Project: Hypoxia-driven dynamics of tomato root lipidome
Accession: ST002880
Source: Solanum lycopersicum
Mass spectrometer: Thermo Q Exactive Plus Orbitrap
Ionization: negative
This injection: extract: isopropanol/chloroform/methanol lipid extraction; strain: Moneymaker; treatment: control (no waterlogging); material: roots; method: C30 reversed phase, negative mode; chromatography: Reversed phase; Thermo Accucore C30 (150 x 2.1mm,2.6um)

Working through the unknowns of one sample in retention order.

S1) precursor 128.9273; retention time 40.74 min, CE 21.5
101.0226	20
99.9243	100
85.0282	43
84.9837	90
Likely inorganic or metal-containing ion. A better scan would help confirm this. The spectrum may be mixed.

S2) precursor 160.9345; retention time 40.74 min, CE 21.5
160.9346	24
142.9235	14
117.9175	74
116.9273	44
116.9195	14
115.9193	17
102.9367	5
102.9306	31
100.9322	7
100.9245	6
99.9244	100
Likely inorganic or metal-containing ion. The spectrum may be mixed.

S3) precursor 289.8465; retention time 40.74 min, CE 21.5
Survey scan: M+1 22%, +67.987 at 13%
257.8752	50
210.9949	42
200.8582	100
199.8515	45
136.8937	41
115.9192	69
Likely inorganic or metal-containing ion.

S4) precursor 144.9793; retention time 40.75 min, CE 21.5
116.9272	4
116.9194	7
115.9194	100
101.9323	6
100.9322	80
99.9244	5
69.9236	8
Likely inorganic or metal-containing ion. The spectrum may be mixed.

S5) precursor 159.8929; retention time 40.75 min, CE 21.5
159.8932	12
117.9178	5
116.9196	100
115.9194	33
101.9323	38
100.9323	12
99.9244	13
Likely inorganic or metal-containing ion. The spectrum may be mixed.

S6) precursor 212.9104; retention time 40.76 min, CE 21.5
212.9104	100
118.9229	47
Likely inorganic or metal-containing ion.

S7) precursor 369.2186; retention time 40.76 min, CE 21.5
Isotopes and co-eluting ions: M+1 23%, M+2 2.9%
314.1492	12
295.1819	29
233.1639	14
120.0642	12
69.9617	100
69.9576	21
Best ion formula, uncertain: C22H29N2O3-. A better scan would help confirm this. Some main peaks are unassigned, so the spectrum may be mixed.

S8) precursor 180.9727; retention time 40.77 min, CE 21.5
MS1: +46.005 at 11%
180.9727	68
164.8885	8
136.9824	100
Likely inorganic or metal-containing ion.
